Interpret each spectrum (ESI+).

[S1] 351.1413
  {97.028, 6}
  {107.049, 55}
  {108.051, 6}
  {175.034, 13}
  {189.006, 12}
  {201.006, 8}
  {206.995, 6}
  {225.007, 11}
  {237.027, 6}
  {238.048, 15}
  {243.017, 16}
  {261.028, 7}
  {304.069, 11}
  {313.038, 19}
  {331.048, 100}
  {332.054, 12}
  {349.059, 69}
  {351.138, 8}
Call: Fragments with one fitting formula: 107.049 C7H7O+, 97.028 C5H5O2+. No confident formula. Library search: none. RT = 3.4 min

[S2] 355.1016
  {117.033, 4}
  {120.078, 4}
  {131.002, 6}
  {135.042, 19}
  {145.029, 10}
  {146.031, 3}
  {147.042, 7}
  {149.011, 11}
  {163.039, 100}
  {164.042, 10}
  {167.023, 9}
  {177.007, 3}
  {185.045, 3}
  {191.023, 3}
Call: No confident formula. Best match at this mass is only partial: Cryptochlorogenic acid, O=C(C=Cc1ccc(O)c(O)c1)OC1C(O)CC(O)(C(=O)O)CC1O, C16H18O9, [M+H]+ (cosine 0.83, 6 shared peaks). RT = 1.0 min

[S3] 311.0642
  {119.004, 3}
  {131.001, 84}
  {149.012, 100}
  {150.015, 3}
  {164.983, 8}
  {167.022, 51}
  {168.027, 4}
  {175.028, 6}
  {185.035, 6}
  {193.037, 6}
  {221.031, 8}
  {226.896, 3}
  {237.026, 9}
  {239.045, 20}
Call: Reads as metal adduct ion. Estimated probability 0.52. RT = 12.4 min

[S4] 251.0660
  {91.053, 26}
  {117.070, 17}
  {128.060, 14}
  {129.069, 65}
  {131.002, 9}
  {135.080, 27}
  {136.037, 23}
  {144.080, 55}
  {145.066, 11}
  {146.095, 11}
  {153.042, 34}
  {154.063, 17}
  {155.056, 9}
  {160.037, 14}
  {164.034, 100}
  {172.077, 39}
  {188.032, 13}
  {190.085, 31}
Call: Candidate ion formulas, none certain: C11H11N2O5+, score 0.72. Top candidate: [M+H]+ of C11H10N2O5. Under C11H11N2O5+: fragments: 164.034 C8H6NO3+, 144.080 C10H10N+, 135.080 C9H11O+, 129.069 C10H9+, 117.070 C9H9+, 91.053 C7H7+. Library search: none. RT = 1.0 min

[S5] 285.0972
  {69.035, 7}
  {79.054, 21} C6H7+
  {81.036, 8}
  {85.029, 72} C4H5O2+
  {91.039, 8} C3H7O3+
  {97.029, 14}
  {105.033, 12} C7H5O+
  {109.029, 15}
  {123.043, 100} C7H7O2+
  {127.039, 30} C6H7O3+
  {131.001, 13}
  {135.045, 31} C8H7O2+
  {145.049, 54} C6H9O4+
  {149.012, 18}
  {161.012, 8}
  {163.039, 67} C9H7O3+
  {167.022, 7}
  {249.032, 9}
Call: [M+H]+ of C13H16O7; probably Benzoyl-beta-D-glucoside, O=C(OC1OC(CO)C(O)C(O)C1O)c1ccccc1 or a near isomer. Class: Organooxygen compounds. Estimated probability 0.74. RT = 2.2 min.
Possible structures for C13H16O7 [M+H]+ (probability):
- Benzoyl-beta-D-glucoside, O=C(OC1OC(CO)C(O)C(O)C1O)c1ccccc1: 74%
- something else: 26%

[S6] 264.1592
  {103.054, 6} C8H7+
  {120.080, 100} C8H10N+
  {121.085, 7}
  {131.002, 20}
  {131.049, 7} C9H7O+
  {149.012, 17}
  {149.060, 7} C9H9O2+
  {166.086, 20} C9H12NO2+ loss of C6H10O
  {167.019, 5}
Call: Tentatively 2-(4-methylpentanoylamino)-3-phenylpropanoic acid, CC(C)CCC(=O)NC(Cc1ccccc1)C(=O)O or a related isomer (C15H21NO3, [M+H]+). Class: Carboxylic acids and derivatives. Estimated probability 0.52. RT = 4.8 min

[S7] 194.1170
  {93.018, 6}
  {93.071, 6} C7H9+
  {95.049, 5} C6H7O+ loss of C5H9NO
  {103.054, 39} C8H7+ loss of C3H9NO2
  {107.048, 17}
  {116.964, 7}
  {118.068, 5}
  {120.081, 100} C8H10N+ loss of C3H6O2
  {121.083, 7}
  {131.002, 6}
  {135.044, 31} C8H7O2+ loss of C3H9N
  {149.012, 7}
  {153.022, 6}
Call: [M+H]+ of C11H15NO2; best candidate, uncertain: Ethyl L-phenylalanate, CCOC(=O)C(N)Cc1ccccc1. Estimated probability 0.62. RT = 2.8 min.
Possible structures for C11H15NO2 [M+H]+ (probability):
- Ethyl L-phenylalanate, CCOC(=O)C(N)Cc1ccccc1: 62%
- something else: 38%

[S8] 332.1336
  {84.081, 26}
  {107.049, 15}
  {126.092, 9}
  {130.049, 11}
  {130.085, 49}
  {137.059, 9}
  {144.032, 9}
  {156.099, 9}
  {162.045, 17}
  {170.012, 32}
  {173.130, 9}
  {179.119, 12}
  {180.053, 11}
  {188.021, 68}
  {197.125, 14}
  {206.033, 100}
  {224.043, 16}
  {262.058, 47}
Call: Best ion formula, uncertain: C14H22NO8+. This spectrum alone may not be enough to confirm it. Some main peaks are unassigned, so the spectrum may be mixed. RT = 0.8 min

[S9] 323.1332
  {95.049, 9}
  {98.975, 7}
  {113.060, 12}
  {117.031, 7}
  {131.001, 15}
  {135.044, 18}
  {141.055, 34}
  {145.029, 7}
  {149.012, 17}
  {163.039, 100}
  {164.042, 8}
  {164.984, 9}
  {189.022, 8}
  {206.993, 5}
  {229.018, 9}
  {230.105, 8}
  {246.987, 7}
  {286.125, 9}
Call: Fragments with one fitting formula: 141.055 C7H9O3+, 113.060 C6H9O2+, 95.049 C6H7O+. No confident formula. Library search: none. RT = 1.0 min

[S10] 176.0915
  {68.999, 7}
  {70.064, 5} C4H8N+
  {84.045, 81} C4H6NO+ loss of C3H8O3
  {84.082, 19}
  {87.045, 7}
  {88.041, 4}
  {110.097, 4}
  {110.975, 4}
  {111.005, 9}
  {112.076, 100} C6H10NO+ loss of CH2O2 + H2O
  {113.080, 8}
  {114.054, 4} C5H8NO2+ loss of C2H6O2
  {127.039, 10} C6H7O3+ loss of CH7NO
  {128.071, 11} C6H10NO2+ loss of CH4O2
  {130.086, 26} C6H12NO2+ loss of CH2O2
  {131.020, 5}
  {139.002, 6}
  {159.054, 6}
Call: Best ion formula, uncertain: C7H14NO4+. This spectrum alone may not be enough to confirm it. Estimated probability 0.74. RT = 0.3 min.
Possible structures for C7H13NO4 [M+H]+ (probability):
- 2-(ethylamino)pentanedioic acid, CCNC(CCC(=O)O)C(=O)O: 35%
- something else: 65%

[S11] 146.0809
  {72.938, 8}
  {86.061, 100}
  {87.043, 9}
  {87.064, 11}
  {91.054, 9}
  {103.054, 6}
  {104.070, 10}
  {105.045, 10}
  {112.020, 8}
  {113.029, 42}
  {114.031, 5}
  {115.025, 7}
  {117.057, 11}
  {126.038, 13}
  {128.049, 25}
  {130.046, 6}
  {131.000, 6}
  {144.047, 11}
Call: [M+H]+ of C6H11NO3; best candidate, uncertain: 4-acetamidobutanoate, CC(=O)NCCCC(=O)O. RT = 0.5 min

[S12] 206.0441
  {93.018, 5}
  {104.049, 5} C7H6N+
  {123.023, 7}
  {131.003, 6}
  {132.044, 60} C8H6NO+ loss of C2H2O3
  {133.006, 5}
  {133.041, 6}
  {135.023, 10}
  {144.076, 6}
  {146.061, 8}
  {178.050, 100} C9H8NO3+ loss of CO
  {179.051, 15}
Call: [M+H]+ of C10H7NO4; best candidate, uncertain: xanthurenic acid, O=C(O)c1cc(O)c2cccc(O)c2n1. Class: Quinolines and derivatives. This scan alone may not settle the call. Estimated probability 0.70. RT = 1.0 min.
Possible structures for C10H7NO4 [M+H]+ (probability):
- xanthurenic acid, O=C(O)c1cc(O)c2cccc(O)c2n1: 70%
- something else: 30%

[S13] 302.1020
  {103.053, 26}
  {107.049, 11} C7H7O+
  {131.002, 4}
  {131.049, 8} C9H7O+
  {132.044, 5} C8H6NO+
  {134.059, 8} C8H8NO+
  {136.039, 5} C7H6NO2+
  {152.032, 18}
  {153.040, 26}
  {160.038, 12}
  {164.034, 24} C8H6NO3+
  {180.061, 4}
  {211.099, 7}
  {212.103, 5}
  {229.046, 5}
  {238.088, 17}
  {256.096, 100} C15H14NO3+ loss of CH2O2
  {257.099, 14}
Call: Best ion formula, uncertain: C16H16NO5+. This scan alone may not settle the call. Estimated probability 0.74. RT = 4.0 min

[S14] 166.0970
  {83.060, 10} C4H7N2+ loss of C4H5NO
  {123.090, 7}
  {124.087, 100} C6H10N3+ loss of C2H2O
  {125.083, 11}
  {148.083, 5}
Call: C8H12N3O+; most likely C8H11N3O as [M+H]+. No structure assigned. This scan alone may not settle the call. Estimated probability 0.80. RT = 10.7 min.
Possible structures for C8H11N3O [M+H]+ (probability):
- N-(2,5-dimethylpyrimidin-4-yl)acetamide, CC(=O)Nc1nc(C)ncc1C (in silico): 7%
- CC(=O)Nc1cnc(C)nc1C (in silico): 3%
- CC(=O)Nc1nc(C)cnc1C (in silico): 3%
- something else: 87%

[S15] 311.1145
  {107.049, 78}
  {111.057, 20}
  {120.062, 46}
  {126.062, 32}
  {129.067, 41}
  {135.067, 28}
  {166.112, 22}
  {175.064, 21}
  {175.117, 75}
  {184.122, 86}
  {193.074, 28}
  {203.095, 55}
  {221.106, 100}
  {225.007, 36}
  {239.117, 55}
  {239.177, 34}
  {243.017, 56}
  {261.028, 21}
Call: Fragments with one fitting formula: 107.049 C7H7O+. No confident formula. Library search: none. RT = 3.7 min

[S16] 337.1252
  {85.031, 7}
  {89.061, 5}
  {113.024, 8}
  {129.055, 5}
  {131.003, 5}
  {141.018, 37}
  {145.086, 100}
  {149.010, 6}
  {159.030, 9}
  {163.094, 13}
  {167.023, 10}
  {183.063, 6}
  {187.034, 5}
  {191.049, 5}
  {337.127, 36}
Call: Fragments with one fitting formula: 145.086 C7H13O3+, 141.018 C6H5O4+. No confident formula. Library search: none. RT = 1.3 min

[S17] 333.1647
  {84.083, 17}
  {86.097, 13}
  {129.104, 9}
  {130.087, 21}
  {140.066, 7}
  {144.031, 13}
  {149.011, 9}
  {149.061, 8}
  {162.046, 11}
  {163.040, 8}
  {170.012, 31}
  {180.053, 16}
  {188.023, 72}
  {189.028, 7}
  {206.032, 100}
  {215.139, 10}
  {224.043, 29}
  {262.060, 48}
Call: Neutral losses: C8H13NO5 to 130.087. Fragments with one fitting formula: 130.087 C6H12NO2+. No confident formula. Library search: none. RT = 0.8 min

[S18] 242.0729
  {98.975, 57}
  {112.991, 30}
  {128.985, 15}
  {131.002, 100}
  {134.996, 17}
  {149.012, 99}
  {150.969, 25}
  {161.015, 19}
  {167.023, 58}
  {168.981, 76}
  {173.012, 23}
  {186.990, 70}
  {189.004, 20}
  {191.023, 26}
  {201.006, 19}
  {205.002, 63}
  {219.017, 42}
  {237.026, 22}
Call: Likely calcium adduct ion: CaC6H20NO4S+. Estimated probability 0.53. RT = 2.6 min

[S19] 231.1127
  {91.055, 9}
  {130.064, 7} C9H8N+ indolylmethyl (quinolinium)
  {131.003, 6}
  {135.024, 5}
  {143.072, 37} C10H9N+•
  {144.079, 9}
  {146.058, 7}
  {147.044, 6} C9H7O2+ loss of C4H8N2
  {149.012, 10}
  {154.065, 11} C11H8N+ loss of C2H7NO2
  {156.079, 5}
  {157.087, 9}
  {158.096, 100} C11H12N+ loss of C2H3NO2
  {159.101, 10}
  {161.011, 9}
  {168.081, 19} C12H10N+ loss of CH5NO2
  {177.020, 5}
  {195.031, 10}
Call: Likely Tetrahydroharman-3-carboxylic acid, CC1NC(C(=O)O)Cc2c1[nH]c1ccccc21 (C13H14N2O2, [M+H]+). Class: Harmala alkaloids. This scan alone may not settle the call. Estimated probability 0.80. RT = 2.4 min.
Possible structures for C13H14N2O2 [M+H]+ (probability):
- Tetrahydroharman-3-carboxylic acid, CC1NC(C(=O)O)Cc2c1[nH]c1ccccc21: 80%
- something else: 20%

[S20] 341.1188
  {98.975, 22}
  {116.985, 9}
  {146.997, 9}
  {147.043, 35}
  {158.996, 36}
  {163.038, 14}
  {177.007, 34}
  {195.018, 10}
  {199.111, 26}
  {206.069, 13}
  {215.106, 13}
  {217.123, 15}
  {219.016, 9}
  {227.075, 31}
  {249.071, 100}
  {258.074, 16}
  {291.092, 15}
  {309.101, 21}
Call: Likely calcium adduct ion: CaC17H21N2O3+. Estimated probability 0.57. RT = 1.9 min

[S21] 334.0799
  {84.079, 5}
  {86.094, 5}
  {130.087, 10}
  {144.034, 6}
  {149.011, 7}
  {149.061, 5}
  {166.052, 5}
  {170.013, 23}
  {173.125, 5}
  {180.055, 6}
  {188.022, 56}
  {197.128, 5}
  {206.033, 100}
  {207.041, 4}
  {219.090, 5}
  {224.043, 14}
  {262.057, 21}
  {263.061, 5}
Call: Reads as metal adduct ion. Estimated probability 0.51. RT = 0.9 min

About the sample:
Sample origin: Malus domestica
Mass spectrometer: maXis
Preparation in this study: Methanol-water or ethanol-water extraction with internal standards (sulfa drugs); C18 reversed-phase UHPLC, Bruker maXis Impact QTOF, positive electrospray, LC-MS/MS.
Material: apple cider
Extract: methanol-water (4:1)
Method: maXis Impact, C18, positive
Strain: Ribston Pippin
Repository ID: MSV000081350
